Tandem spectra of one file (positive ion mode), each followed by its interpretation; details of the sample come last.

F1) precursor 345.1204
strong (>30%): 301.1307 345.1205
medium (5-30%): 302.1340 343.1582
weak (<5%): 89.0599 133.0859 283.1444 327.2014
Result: Neutral losses: CO2 to 301.1307. Tentative formulas, best first: C16H17N4O5+, score 0.08; C14H22N2O6P+, score 0.08. Retention time: 720 s.

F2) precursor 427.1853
strong (>30%): 427.1847 [precursor]
medium (5-30%): 204.0649 [C11H10NO3+] 214.0708 [C9H12NO5+] 227.0807 [C13H11N2O2+] 228.0898 [C13H12N2O2+•] 241.0965 [C14H13N2O2+ loss of C9H14O4] 253.0974 [C15H13N2O2+ loss of C8H14O4] 267.1125 [C16H15N2O2+ loss of C7H12O4] 268.1187 281.1282 [C17H17N2O2+ loss of C6H10O4] 285.1240 [C16H17N2O3+ loss of C7H10O3] 379.1653 [C22H23N2O4+ loss of CH4O2] 395.1591 [C22H23N2O5+ loss of CH4O] 409.1760 [C23H25N2O5+ loss of H2O] 410.1822 [C23H26N2O5+•] 411.1895
weak (<5%): 122.0962 [C8H12N+] 215.0800 [C9H13NO5+•] 229.0955 242.1024 252.0884 [C15H12N2O2+•] 380.1686
Result: Ion C23H27N2O6+, likely [M+H]+ of C23H26N2O6; structure open. Retention time: 721 s.

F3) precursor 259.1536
strong (>30%): 155.0702 [C8H11O3+ loss of C5H12O2] 173.0808 [C8H13O4+ loss of C5H10O] 259.1539 [precursor]
medium (5-30%): 69.0702 [C5H9+ loss of C8H14O5] 83.0494 [C5H7O+ loss of C8H16O4] 101.0599 [C5H9O2+ loss of C8H14O3] 111.0442 [C6H7O2+ loss of C7H16O3] 127.0752 [C7H11O2+ loss of C6H12O3] 129.0546 [C6H9O3+ loss of C7H14O2] 156.0735 174.0845
weak (<5%): 55.0546 [C4H7+] 85.0651 89.0234 113.0598 153.1276 241.1427
Result: Ion formula probably C13H23O5+. The call may need more than this one scan. Retention time: 740 s.

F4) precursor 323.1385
strong (>30%): 323.1386 [precursor]
medium (5-30%): 307.1073 [C18H15N2O3+ loss of CH4] 308.1129
weak (<5%): 309.1177
Result: Ion formula probably C19H19N2O3+. Retention time: 718 s.

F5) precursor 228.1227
strong (>30%): 139.0752 [C8H11O2+ loss of C3H7NO2] 154.0861 [C8H12NO2+ loss of C3H6O2] 168.1018 [C9H14NO2+ loss of C2H4O2] 196.0966 [C10H14NO3+ loss of CH4O]
medium (5-30%): 111.0441 [C6H7O2+ loss of C5H11NO2] 169.1054
weak (<5%): 79.0544 110.0964 [C7H12N+ loss of C4H6O4] 126.0549 [C6H8NO2+ loss of C5H10O2] 136.0753 140.0787 140.1068 155.0902 197.0998 226.1434 228.1233 [precursor]
Result: Ion C11H18NO4+, likely [M+H]+ of C11H17NO4; structure open. Retention time: 718 s.

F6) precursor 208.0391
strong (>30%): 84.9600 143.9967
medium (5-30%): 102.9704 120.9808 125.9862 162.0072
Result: Reads as calcium adduct ion (CaC7H10N3O2+). Retention time: 740 s.

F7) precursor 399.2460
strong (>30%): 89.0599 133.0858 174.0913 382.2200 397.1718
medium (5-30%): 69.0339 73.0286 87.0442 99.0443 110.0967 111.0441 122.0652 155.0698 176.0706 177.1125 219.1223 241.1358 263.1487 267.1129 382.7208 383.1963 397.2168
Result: Neutral losses: NH3 to 382.2200. By mass alone: 110.0967 C7H12N+, 99.0443 C5H7O2+, 89.0599 C4H9O2+, 87.0442 C4H7O2+, 73.0286 C3H5O2+, 69.0339 C4H5O+. Retention time: 738 s.

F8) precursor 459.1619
strong (>30%): 232.0707 [C11H13NaO4+•] 459.1620 [precursor]
medium (5-30%): 54.9766 107.9671 188.0712 233.0750 239.2053 371.3476 375.8256 385.4370
Result: Ion formula probably C22H28NaO9+. Retention time: 737 s.
Structure candidates for C22H28O9 [M+Na]+, most likely first: COc1cc(C(O)C(CO)Oc2c(OC)cc(C=CCO)cc2OC)cc(OC)c1O: 30%; not listed: 70%

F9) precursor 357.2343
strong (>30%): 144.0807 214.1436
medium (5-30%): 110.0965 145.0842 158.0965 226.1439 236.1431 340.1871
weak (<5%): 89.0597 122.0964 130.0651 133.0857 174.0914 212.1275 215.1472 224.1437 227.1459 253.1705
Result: By mass alone: 158.0965 C11H12N+, 144.0807 C10H10N+, 110.0965 C7H12N+. Retention time: 720 s.

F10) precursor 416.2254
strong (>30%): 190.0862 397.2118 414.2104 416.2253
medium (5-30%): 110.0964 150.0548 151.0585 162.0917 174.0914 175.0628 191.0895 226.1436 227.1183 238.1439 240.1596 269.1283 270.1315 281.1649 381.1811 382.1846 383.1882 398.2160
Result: Ion formula C23H31N2O5+; adduct and structure open. What was isolated is the M+1 isotope of that ion. Retention time: 722 s.

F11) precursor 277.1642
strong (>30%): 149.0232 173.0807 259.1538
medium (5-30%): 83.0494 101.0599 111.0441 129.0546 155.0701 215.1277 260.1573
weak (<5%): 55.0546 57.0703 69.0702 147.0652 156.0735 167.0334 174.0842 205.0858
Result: Neutral losses: H2O to 259.1538. By mass alone: 101.0599 C5H9O2+, 83.0494 C5H7O+. Retention time: 738 s.

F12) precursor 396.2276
strong (>30%): 170.0963 [C12H12N+] 199.1229 [C13H15N2+ loss of C10H15NO3] 396.2290 [precursor]
medium (5-30%): 68.0498 [C4H6N+] 144.0804 [C10H10N+] 156.0806 [C11H10N+] 158.0966 [C11H12N+] 166.0858 [C9H12NO2+] 182.0964 [C13H12N+] 198.1123 [C10H16NO3+ loss of C13H14N2] 200.1268 227.1180 [C14H15N2O+ loss of C9H15NO2] 236.1270 [C13H18NO3+ loss of C10H12N2] 262.1462 267.1120 [C16H15N2O2+ loss of C7H15NO] 281.1657 [C18H21N2O+ loss of C5H9NO2] 364.2020 [C22H26N3O2+ loss of CH4O] 369.1844 381.1812
weak (<5%): 171.1002 183.1003 233.1074 [C16H13N2+ loss of C7H17NO3]
Result: Ion C23H30N3O3+, likely [M+H]+ of C23H29N3O3; structure open. Retention time: 734 s.

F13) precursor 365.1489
strong (>30%): 365.1500 [precursor]
medium (5-30%): 156.0810 [C11H10N+] 183.0918 [C12H11N2+ loss of C9H10O4] 263.1169 [C17H15N2O+ loss of C4H6O3] 305.1282 [C19H17N2O2+ loss of C2H4O2] 333.1229 [C20H17N2O3+ loss of CH4O]
weak (<5%): 86.0957 [C5H12N+] 133.0650 [C9H9O+] 144.0815 [C10H10N+] 149.0585 182.0833 191.1424 199.0877 [C12H11N2O+ loss of C9H10O3] 261.1038 [C17H13N2O+ loss of C4H8O3] 263.0908 264.1208 277.1326 [C18H17N2O+ loss of C3H4O3] 287.1185 [C19H15N2O+ loss of C2H6O3] 306.1336 315.1122 [C20H15N2O2+ loss of CH6O2] 334.1273 349.1552
Result: Ion formula probably C21H21N2O4+. Retention time: 724 s.

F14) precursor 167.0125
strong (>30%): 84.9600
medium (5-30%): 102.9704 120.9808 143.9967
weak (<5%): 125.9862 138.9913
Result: Likely inorganic or metal-containing ion. Retention time: 721 s.

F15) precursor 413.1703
strong (>30%): 190.0861 [C11H12NO2+] 397.2120
medium (5-30%): 110.0965 [C7H12N+] 150.0548 [C8H8NO2+] 162.0911 [C10H12NO+] 174.0912 [C11H12NO+] 175.0626 [C10H9NO2+•] 178.0495 [C9H8NO3+] 226.1436 [C12H20NO3+ loss of C10H5NO3] 227.1177 [C14H15N2O+ loss of C8H10O5] 238.1436 [C13H20NO3+ loss of C9H5NO3] 240.1594 281.1645 [C18H21N2O+ loss of C4H4O5] 381.1809 413.1691 [precursor]
weak (<5%): 162.0550 [C9H8NO2+] 172.0757 189.1020 206.0812 212.0943 269.1283 411.1927
Result: Ion C22H25N2O6+, likely [M+H]+ of C22H24N2O6; structure open. Retention time: 719 s.

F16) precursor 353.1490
strong (>30%): 353.1489 [precursor]
medium (5-30%): 67.0547 [C5H7+] 144.0810 [C10H10N+] 199.0867 [C12H11N2O+ loss of C8H10O3] 237.1018 [C15H13N2O+ loss of C5H8O3] 293.1287 [C18H17N2O2+ loss of C2H4O2] 351.1722
weak (<5%): 95.0492 [C6H7O+] 148.0867 174.0922 [C11H12NO+ loss of C9H9NO3] 197.1075 [C13H13N2+ loss of C7H8O4] 209.1068 [C14H13N2+ loss of C6H8O4] 212.1283 230.1403 [C14H18N2O+•] 237.1379 [C16H17N2+ loss of C4H4O4] 249.1382 [C17H17N2+ loss of C3H4O4] 251.1173 [C16H15N2O+ loss of C4H6O3] 265.1333 [C17H17N2O+ loss of C3H4O3] 294.1318 323.1040 [C18H15N2O4+ loss of C2H6] 325.1551 [C19H21N2O3+ loss of CO] 351.1310
Result: Ion formula probably C20H21N2O4+. Retention time: 734 s.

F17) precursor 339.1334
strong (>30%): 295.1439 [C18H19N2O2+ loss of CO2] 339.1336 [precursor]
medium (5-30%): 253.0974 [C15H13N2O2+ loss of C4H6O2] 265.0969 [C16H13N2O2+ loss of C3H6O2] 280.1207 [C17H16N2O2+•] 311.1388 [C18H19N2O3+ loss of CO] 312.1417
weak (<5%): 89.0599 211.0866 [C13H11N2O+ loss of C6H8O3] 237.1024 [C15H13N2O+ loss of C4H6O3] 238.1086 254.1007 266.1043 267.1100 281.1241 282.1354 296.1151 296.1471 322.1274 323.1372 324.1096 326.1257
Result: Ion formula probably C19H19N2O4+. Retention time: 725 s.

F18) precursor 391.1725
strong (>30%): 149.0232 [C8H5O3+] 391.1722 [precursor]
medium (5-30%): 57.0702 [C4H9+] 71.0859 [C5H11+] 150.0264 167.0340 [C8H7O4+]
weak (<5%): 90.9770 93.0935 108.0241 231.1364 [C13H20NaO2+ loss of C6H8O5] 377.1491 378.9969
Result: Ion formula probably C19H28NaO7+. Retention time: 731 s.

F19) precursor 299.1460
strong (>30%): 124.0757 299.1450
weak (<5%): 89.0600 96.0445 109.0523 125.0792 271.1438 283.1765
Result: Not annotated. Retention time: 735 s.

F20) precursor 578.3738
strong (>30%): 59.0496 [C3H7O+] 89.0600 [C4H9O2+] 103.0755 [C5H11O2+ (piece *CCOCCOC)] 133.0855 [C6H13O3+] 561.3470 [C25H53O13+ loss of NH3] 578.3740 [precursor]
medium (5-30%): 87.0445 [C4H7O2+] 104.0790 147.1018 [C7H15O3+ (piece *CCOCCOCCOC)] 177.1121 [C8H17O4+] 391.9415 562.3493
weak (<5%): 55.8942
Result: [M+NH4]+ of C25H52O13, probably COCCOCCOCCOCCOCCOCCOCCOCCOCCOCCOCCOCCO. Class: Organooxygen compounds. Retention time: 725 s.
Structure candidates for C25H52O13 [M+NH4]+, most likely first: COCCOCCOCCOCCOCCOCCOCCOCCOCCOCCOCCOCCO: 72%; not listed: 28%

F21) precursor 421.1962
strong (>30%): 363.1912 [C19H27N2O5+ loss of C2H2O2] 389.1700 [C20H25N2O6+ loss of CH4O] 403.1862 [C21H27N2O6+ loss of H2O] 421.1973 [precursor]
medium (5-30%): 89.0600 [C4H9O2+] 174.0916 [C11H12NO+] 180.1016 [C10H14NO2+] 328.1545 [C19H22NO4+ loss of C2H7NO3] 345.1808 [C19H25N2O4+ loss of C2H4O3] 364.1924 371.1578 390.1740 404.1881 406.9951 419.2172
weak (<5%): 57.9010 75.0443 [C3H7O2+] 88.8902 107.9670 175.0950 343.1678
Result: Ion formula probably C21H29N2O7+. Retention time: 733 s.

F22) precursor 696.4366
strong (>30%): 89.0599 [C4H9O2+ (piece *CCOCCO)] 133.0859 [C6H13O3+ (piece *CCOCCOCCO)]
medium (5-30%): 87.0442 [C4H7O2+] 177.1123 [C8H17O4+ (piece *CCOCCOCCOCCO)] 679.4088 [C30H63O16+ loss of NH3] 680.4147 696.4366 [precursor]
weak (<5%): 73.0651 90.0632 107.0704 131.0704 134.0889 175.0965 221.1384 283.1743
Result: [M+NH4]+ of C30H62O16, probably HO-PEG15-OH, OCCOCCOCCOCCOCCOCCOCCOCCOCCOCCOCCOCCOCCOCCOCCO. Class: Organooxygen compounds. Retention time: 719 s.
Structure candidates for C30H62O16 [M+NH4]+, most likely first: HO-PEG15-OH, OCCOCCOCCOCCOCCOCCOCCOCCOCCOCCOCCOCCOCCOCCOCCO: 87%; not listed: 13%

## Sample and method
Sample origin: Mitragyna speciosa
Instrument: Q Exactive Plus
Material: leaf
Strain: red vein
Method: positive mode, Q Exactive Plus
Dataset: Mitragyna speciosa alkaloid fraction from MeOH crude extract
Tags: Natural Product
Accession: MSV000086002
